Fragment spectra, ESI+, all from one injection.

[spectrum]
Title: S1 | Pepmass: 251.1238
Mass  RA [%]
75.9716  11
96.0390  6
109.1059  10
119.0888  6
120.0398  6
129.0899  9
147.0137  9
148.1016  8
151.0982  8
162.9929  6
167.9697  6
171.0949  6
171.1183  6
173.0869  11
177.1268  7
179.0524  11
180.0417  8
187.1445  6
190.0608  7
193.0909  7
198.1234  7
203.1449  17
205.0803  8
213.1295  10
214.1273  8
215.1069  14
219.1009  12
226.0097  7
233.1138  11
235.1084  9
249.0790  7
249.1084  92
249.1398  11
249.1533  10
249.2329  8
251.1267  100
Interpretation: Ion formula probably C12H20NaO4+. RT = 3.0 min

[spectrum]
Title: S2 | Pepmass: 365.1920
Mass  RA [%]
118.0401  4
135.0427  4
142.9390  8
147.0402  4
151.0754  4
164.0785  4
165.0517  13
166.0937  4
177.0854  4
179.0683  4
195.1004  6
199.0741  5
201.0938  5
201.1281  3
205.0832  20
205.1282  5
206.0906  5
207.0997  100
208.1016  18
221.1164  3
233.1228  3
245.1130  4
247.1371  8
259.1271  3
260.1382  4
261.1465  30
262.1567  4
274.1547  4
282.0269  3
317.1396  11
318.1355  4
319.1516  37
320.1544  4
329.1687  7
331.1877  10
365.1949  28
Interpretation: Likely formula C18H30O6 ([M+Na]+, ion C18H30NaO6+). This scan alone may not settle the call. Confidence 0.78. RT = 3.3 min

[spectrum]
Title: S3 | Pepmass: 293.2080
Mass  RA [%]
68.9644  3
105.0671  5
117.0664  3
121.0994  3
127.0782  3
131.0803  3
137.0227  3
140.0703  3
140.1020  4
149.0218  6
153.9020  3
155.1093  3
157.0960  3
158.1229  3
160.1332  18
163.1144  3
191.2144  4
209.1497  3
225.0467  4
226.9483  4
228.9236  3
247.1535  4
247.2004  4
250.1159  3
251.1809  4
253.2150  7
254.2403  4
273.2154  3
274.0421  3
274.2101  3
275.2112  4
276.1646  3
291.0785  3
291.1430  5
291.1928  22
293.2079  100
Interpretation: Ion formula probably C16H30NaO3+. Another ion of the same compound would help confirm this. RT = 5.4 min

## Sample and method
Species: Cyanobacteria
MS platform: maXis
Preparation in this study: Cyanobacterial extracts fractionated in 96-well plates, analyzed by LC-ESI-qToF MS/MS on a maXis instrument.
Method: LC-ESI-qToF MS/MS, maXis
Title: Cyanobacteria
